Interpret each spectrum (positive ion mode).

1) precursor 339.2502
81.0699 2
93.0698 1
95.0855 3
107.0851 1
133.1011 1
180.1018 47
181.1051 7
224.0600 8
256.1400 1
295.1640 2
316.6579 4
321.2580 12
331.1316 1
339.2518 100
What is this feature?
Ion formula C18H36NaO4+; adduct and structure open. RT = 310 s

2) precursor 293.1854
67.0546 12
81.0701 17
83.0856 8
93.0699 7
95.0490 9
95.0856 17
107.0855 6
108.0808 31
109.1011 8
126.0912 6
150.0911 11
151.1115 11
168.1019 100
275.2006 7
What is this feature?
Ion formula C16H25N2O3+; adduct and structure open. This scan alone may not settle the call. Confidence 0.96. RT = 311 s.
Peak assignments: 67.0546 C5H7+; 81.0701 C6H9+; 83.0856 C6H11+; 93.0699 C7H9+; 95.0490 C6H7O+ (loss of C10H18N2O2); 95.0856 C7H11+ (loss of C9H14N2O3); 107.0855 C8H11+ (loss of C8H14N2O3); 108.0808 C7H10N+ (loss of C9H15NO3); 109.1011 C8H13+ (loss of C8H12N2O3); 126.0912 C7H12NO+ (loss of C9H13NO2); 150.0911 C9H12NO+ (loss of C7H13NO2); 151.1115 C10H15O+ (loss of C6H10N2O2); 168.1019 C9H14NO2+ (loss of C7H11NO)

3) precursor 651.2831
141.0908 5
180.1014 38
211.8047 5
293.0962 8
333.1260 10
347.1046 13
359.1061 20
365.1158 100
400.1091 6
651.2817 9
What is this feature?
Formula candidates: C40H40N2NaO5+ (score 0.23, explains 94%). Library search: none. RT = 311 s

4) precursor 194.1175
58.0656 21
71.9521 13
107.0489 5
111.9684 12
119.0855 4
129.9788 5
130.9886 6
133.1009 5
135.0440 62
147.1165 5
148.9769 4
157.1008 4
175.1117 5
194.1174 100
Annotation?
Likely formula C11H16NO2 ([M]+, ion C11H16NO2+). Confidence 0.78. RT = 301 s.
Structure candidates for C11H16NO2 [M]+, most likely first: 0.48 (4-carboxyphenyl)methyl-trimethylazanium, C[N+](C)(C)Cc1ccc(C(=O)O)cc1; 0.03 (3-carboxyphenyl)methyl-trimethylazanium, C[N+](C)(C)Cc1cccc(C(=O)O)c1; 0.49 other
Peak assignments: 58.0656 C3H8N+ (loss of C8H8O2); 107.0489 C7H7O+ (loss of C4H9NO); 119.0855 C9H11+ (loss of C2H5NO2); 133.1009 C10H13+ (loss of CH3NO2); 135.0440 C8H7O2+ (loss of C3H9N); 194.1174 C11H16NO2+ (precursor)

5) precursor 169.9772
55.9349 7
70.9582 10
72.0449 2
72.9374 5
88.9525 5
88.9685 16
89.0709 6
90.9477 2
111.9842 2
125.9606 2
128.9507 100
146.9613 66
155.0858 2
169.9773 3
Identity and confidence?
Likely inorganic or metal-containing ion. Confidence 0.80. RT = 306 s

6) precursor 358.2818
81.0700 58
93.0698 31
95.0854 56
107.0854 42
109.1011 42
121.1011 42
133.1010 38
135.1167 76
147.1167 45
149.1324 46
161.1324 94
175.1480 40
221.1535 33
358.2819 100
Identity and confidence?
Ion formula C24H37O2+; adduct and structure open. The selected precursor is its M+1 isotope peak. Confidence 0.97. RT = 308 s

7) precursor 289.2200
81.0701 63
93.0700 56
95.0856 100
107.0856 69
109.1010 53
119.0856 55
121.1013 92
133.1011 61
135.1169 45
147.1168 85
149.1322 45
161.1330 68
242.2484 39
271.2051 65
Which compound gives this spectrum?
Small ions: 81.0701 C6H9+. Formula: undetermined. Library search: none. RT = 308 s

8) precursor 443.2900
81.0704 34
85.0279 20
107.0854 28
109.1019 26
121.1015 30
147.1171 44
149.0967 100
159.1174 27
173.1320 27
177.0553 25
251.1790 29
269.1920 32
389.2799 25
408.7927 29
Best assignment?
Formula candidates: C26H39N2O4+ (score 0.63, explains 76%). The first would be C26H38N2O4 as [M+H]+. Assuming C26H39N2O4+: fragments: 389.2799 C23H37N2O3+, 251.1790 C19H23+, 177.0553 C10H9O3+, 173.1320 C13H17+, 159.1174 C12H15+, 149.0967 C10H13O+, 147.1171 C11H15+, 121.1015 C9H13+, 109.1019 C8H13+, 107.0854 C8H11+, 85.0279 C4H5O2+, 81.0704 C6H9+. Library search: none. RT = 305 s

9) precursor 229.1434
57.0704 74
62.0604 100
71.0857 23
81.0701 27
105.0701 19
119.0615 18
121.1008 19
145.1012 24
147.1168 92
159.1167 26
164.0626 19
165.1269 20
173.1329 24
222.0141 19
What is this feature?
Likely formula C12H20O4 ([M+H]+, ion C12H21O4+). This scan alone may not settle the call. Confidence 0.86. RT = 302 s.
Peak assignments: 57.0704 C4H9+ (loss of C8H12O4); 71.0857 C5H11+ (loss of C7H10O4); 81.0701 C6H9+ (loss of C6H12O4); 105.0701 C8H9+ (loss of C4H12O4); 121.1008 C9H13+ (loss of C3H8O4); 145.1012 C11H13+ (loss of CH8O4); 147.1168 C11H15+ (loss of CH6O4); 165.1269 C11H17O+ (loss of CH2O2 + H2O)

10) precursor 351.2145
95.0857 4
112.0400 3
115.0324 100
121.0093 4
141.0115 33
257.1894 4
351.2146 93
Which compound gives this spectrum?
Best ion formula, uncertain: C20H31O5+. This scan alone may not settle the call. Some main peaks are unassigned, so the spectrum may be mixed. RT = 306 s

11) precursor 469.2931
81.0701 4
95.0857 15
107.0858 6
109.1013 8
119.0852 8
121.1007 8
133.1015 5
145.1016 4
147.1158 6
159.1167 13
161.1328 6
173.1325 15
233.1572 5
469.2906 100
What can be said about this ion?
Likely formula C27H42O5 ([M+Na]+, ion C27H42NaO5+). Confidence 0.87. RT = 312 s.
Peak assignments: 81.0701 C6H9+; 95.0857 C7H11+; 107.0858 C8H11+; 109.1013 C8H13+; 119.0852 C9H11+; 121.1007 C9H13+; 133.1015 C10H13+; 145.1016 C11H13+; 147.1158 C11H15+; 159.1167 C12H15+; 161.1328 C12H17+; 173.1325 C13H17+; 469.2906 C27H42NaO5+ (precursor)

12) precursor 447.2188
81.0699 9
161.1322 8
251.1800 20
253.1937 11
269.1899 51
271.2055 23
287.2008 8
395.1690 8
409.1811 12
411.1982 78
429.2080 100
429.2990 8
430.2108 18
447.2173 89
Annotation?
Mass differences fit H2O to 429.2080, 2 H2O to 411.1982. Small ions: 161.1322 C12H17+, 81.0699 C6H9+. Formula candidates: C25H35O5S+ (score 0.25, explains 76%). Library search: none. RT = 309 s

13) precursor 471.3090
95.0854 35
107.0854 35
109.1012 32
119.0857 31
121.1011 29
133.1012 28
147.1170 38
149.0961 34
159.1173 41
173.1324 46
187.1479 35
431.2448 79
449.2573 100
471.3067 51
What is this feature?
Small ions: 173.1324 C13H17+, 159.1173 C12H15+, 149.0961 C10H13O+, 147.1170 C11H15+, 133.1012 C10H13+, 121.1011 C9H13+, 119.0857 C9H11+, 109.1012 C8H13+, 107.0854 C8H11+, 95.0854 C7H11+. Formula: undetermined. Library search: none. RT = 309 s

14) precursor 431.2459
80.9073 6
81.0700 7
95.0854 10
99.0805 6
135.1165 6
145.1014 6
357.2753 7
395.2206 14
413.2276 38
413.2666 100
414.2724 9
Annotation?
Small ions: 145.1014 C11H13+, 135.1165 C10H15+, 99.0805 C6H11O+, 95.0854 C7H11+, 81.0700 C6H9+. Formula: undetermined. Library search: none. RT = 308 s

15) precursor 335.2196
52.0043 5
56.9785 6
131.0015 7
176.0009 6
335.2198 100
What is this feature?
Best ion formula, uncertain: C18H32NaO4+. This scan alone may not settle the call. RT = 305 s

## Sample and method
Species: Mus musculus
Mass spectrometer: Q Exactive
Preparation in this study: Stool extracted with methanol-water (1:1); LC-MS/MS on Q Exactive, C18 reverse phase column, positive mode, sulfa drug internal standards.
Material: stool
Extract: methanol-water (1:1)
Treatment: MV
Strain: C57BL/6N
Time: surgery
Latitude and longitude as deposited: 42.06 N, 87.67 W
Sleep: ad libitum
Method: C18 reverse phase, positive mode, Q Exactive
Project: ONR Primary - Stool
